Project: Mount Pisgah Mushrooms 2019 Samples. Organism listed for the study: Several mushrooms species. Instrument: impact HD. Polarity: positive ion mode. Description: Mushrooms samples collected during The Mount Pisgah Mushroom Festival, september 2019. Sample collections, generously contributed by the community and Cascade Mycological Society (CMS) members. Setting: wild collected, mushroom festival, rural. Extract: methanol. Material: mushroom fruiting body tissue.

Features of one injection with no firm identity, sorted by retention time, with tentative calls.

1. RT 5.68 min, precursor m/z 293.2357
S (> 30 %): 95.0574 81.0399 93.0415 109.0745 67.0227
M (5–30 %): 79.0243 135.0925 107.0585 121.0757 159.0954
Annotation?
No confident match or formula.

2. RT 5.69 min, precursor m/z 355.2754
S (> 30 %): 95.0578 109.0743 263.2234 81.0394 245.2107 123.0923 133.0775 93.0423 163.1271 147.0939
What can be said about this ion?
Low-mass fragments fit 123.0923 C7H11N2+.

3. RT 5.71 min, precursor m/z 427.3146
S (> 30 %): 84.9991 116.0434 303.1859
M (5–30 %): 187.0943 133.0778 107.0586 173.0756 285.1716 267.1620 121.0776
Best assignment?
Unknown.

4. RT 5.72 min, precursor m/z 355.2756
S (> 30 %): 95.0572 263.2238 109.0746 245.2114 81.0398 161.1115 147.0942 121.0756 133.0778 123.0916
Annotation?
Low-mass fragments fit 123.0916 C7H11N2+, 121.0756 C7H9N2+.

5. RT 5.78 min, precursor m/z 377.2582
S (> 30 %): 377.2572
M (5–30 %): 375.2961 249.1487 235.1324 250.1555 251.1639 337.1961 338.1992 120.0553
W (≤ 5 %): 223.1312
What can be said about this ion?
Low-mass fragments fit 120.0553 C6H6N3+.

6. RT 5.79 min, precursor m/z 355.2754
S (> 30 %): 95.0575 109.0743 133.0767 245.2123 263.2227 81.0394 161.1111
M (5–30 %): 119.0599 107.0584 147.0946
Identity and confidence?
Low-mass fragments fit 119.0599 C7H7N2+.

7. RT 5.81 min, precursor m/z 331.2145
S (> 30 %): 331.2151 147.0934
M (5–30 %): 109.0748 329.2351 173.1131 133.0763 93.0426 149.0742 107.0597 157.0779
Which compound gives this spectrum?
Low-mass fragments fit 133.0763 C8H9N2+, 107.0597 C6H7N2+.

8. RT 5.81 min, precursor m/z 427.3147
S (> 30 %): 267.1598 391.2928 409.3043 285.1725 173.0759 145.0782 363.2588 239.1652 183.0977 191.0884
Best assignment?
Neutral losses: H2O to 409.3043, 2 H2O to 391.2928.

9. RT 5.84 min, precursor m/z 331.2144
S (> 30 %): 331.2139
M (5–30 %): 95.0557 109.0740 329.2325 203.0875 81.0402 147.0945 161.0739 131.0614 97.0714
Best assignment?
Unknown.

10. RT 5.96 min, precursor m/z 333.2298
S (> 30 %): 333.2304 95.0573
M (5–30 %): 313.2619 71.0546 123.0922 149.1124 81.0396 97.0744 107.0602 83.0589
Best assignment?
Low-mass fragments fit 123.0922 C7H11N2+, 107.0602 C6H7N2+.

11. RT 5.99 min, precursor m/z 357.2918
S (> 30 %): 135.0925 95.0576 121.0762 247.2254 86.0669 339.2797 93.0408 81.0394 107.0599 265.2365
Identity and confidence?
Neutral losses: H2O to 339.2797. Low-mass fragments fit 121.0762 C7H9N2+, 107.0599 C6H7N2+.

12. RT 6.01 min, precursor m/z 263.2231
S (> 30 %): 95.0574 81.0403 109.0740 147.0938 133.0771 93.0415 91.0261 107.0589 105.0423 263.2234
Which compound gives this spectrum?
Ion formula probably C14H31O4+. May be an in-source fragment. Much of the strong signal is not assigned to this ion.

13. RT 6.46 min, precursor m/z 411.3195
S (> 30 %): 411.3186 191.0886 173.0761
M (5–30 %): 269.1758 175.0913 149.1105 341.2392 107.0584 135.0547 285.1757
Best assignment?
No confident match or formula.

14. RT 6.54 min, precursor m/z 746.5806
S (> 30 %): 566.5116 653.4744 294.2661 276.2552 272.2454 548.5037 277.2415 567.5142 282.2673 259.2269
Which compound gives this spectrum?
Ion formula probably C41H80NO10+.

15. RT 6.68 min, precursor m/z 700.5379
S (> 30 %): 262.2390 [C14H32NO3+] 276.2557 502.4582
M (5–30 %): 520.4688 263.2416 245.2111 [C14H29O3+] 258.2285 503.4615 354.2912 [C25H38O+•] 504.4716 [C37H60+•]
Identity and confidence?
A weak lead: HexCer 33:2;O3, C39H73NO9, [M+H]+. Confidence 0.53.

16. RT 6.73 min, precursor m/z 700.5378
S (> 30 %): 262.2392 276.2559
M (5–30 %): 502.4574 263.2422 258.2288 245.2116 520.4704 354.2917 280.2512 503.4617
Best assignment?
Ion formula probably C39H74NO9+.

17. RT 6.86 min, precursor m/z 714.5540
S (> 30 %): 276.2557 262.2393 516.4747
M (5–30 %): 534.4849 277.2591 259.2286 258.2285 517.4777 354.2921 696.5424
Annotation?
Ion formula probably C40H76NO9+.

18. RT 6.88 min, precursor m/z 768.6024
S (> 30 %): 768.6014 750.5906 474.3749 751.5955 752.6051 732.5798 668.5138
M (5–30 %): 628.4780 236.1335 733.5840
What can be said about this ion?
Neutral losses: H2O to 750.5906, 2 H2O to 732.5798.

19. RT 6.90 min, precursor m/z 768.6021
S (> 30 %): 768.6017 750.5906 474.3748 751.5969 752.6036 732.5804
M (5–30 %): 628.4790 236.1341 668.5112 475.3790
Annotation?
Neutral losses: H2O to 750.5906, 2 H2O to 732.5804.

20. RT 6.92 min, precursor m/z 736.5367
S (> 30 %): 736.5363 [C40H75NNaO9+ (precursor)]
W (≤ 5 %): 619.4689 717.4488 597.4881 620.4722 718.4506 556.4702 [C34H63NNaO3+]
What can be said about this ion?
A weak lead: HexCer 34:2;O3, C40H75NO9, [M+Na]+. Another ion of the same compound would help confirm this. Confidence 0.70.

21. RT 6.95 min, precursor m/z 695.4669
S (> 30 %): 597.4868 [C39H65O4+ (H3PO4 lost)] 598.4912
M (5–30 %): 695.4671 [C39H68O8P+ (precursor)] 541.4590 [C36H61O3+] 599.4939 523.4472 261.2066 [C14H29O4+] 317.2372
W (≤ 5 %): 337.2639 243.1954 [C14H27O3+]
What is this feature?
Ion formula probably C39H68O8P+. Confidence 0.60.

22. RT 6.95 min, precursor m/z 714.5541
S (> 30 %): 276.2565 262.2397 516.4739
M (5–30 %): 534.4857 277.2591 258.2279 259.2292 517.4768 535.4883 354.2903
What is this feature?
Ion formula probably C40H76NO9+.

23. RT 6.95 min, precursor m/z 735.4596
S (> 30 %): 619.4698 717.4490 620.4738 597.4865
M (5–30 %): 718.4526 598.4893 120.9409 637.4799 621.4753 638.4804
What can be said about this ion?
Ion formula probably C39H69NaO9P+. This scan alone may not settle the call.

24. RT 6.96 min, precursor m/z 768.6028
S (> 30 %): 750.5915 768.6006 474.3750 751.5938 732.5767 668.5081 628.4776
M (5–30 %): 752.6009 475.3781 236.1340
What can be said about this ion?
Neutral losses: H2O to 750.5915.

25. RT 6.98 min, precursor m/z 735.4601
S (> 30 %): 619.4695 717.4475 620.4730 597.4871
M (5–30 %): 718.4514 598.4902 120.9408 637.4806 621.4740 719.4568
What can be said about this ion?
Ion formula probably C39H69NaO9P+. This scan alone may not settle the call.

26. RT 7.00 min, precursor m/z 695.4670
S (> 30 %): 597.4869 [C39H65O4+ (H3PO4 lost)] 598.4891
M (5–30 %): 695.4650 [C39H68O8P+ (precursor)] 599.4940 523.4479 541.4588 [C36H61O3+] 261.2081 337.2635 542.4641 524.4498
Identity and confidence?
Ion formula probably C39H68O8P+. Confidence 0.60.

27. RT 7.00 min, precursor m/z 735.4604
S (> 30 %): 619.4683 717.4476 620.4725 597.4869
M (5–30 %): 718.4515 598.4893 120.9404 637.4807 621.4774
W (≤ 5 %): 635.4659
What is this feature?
Ion formula probably C39H69NaO9P+. This scan alone may not settle the call.

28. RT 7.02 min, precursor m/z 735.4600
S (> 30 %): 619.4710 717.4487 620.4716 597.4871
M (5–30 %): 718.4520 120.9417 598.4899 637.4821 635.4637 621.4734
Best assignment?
Ion formula probably C39H69NaO9P+. This scan alone may not settle the call.

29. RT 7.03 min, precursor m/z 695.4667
S (> 30 %): 597.4860 [C39H65O4+ (H3PO4 lost)] 598.4908
M (5–30 %): 695.4649 [C39H68O8P+ (precursor)] 599.4963 541.4575 523.4487 542.4714 337.2628 261.2049 [C14H29O4+]
W (≤ 5 %): 677.4583
Which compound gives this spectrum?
Ion formula probably C39H68O8P+. Confidence 0.60.

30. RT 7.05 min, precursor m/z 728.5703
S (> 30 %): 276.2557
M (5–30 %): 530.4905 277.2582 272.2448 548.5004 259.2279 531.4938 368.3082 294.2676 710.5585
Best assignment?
Ion formula probably C41H78NO9+. This scan alone may not settle the call.
